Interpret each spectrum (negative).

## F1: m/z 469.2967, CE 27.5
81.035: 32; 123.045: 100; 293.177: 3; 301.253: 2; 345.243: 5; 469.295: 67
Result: Tentative composition C29H41O5-.
Fragment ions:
  81.035: C5H5O-
  123.045: C7H7O2-
  345.243: C22H33O3-
  469.295: C29H41O5- precursor

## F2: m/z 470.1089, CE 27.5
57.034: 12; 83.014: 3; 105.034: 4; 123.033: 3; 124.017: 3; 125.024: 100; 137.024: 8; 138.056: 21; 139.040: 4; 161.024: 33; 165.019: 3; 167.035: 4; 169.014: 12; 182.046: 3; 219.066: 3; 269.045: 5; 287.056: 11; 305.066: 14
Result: Tentative composition C23H20NO10-.
Fragment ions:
  57.034: C3H5O-
  125.024: C6H5O3-
  137.024: C7H5O3-
  138.056: C7H8NO2-
  161.024: C9H5O3-
  169.014: C7H5O5-
  269.045: C15H9O5-
  287.056: C15H11O6-
  305.066: C15H13O7-
Candidates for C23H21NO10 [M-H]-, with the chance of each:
  0.14 COc1cc(C(=O)NC2Cc3c(O)cc(O)cc3OC2c2cc(O)c(O)c(O)c2)cc(O)c1O
  0.86 other

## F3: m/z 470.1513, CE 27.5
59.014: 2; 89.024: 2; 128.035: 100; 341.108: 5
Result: Ion C17H28NO14-, likely [M-H]- of C17H29NO14; structure open.
Fragment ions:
  128.035: C5H6NO3-
  341.108: C12H21O11-
Candidates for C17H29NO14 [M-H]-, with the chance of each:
  0.16 NC(CCC(=O)OCC1OC(OC2(CO)OC(CO)C(O)C2O)C(O)C(O)C1O)C(=O)O
  0.12 NC(CCC(=O)OCC1(OC2OC(CO)C(O)C(O)C2O)OC(CO)C(O)C1O)C(=O)O
  0.09 NC(CCC(=O)OC1C(O)C(CO)OC1(CO)OC1OC(CO)C(O)C(O)C1O)C(=O)O
  0.05 NC(CCC(=O)OC1C(OC2(CO)OC(CO)C(O)C2O)OC(CO)C(O)C1O)C(=O)O (in silico)
  0.58 other

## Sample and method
Study organism: Ardisia japonica
Mass spectrometer: Q Exactive
Data set: Reference metabolome of Ardisia japonica, several tissues, redundant spectra removed
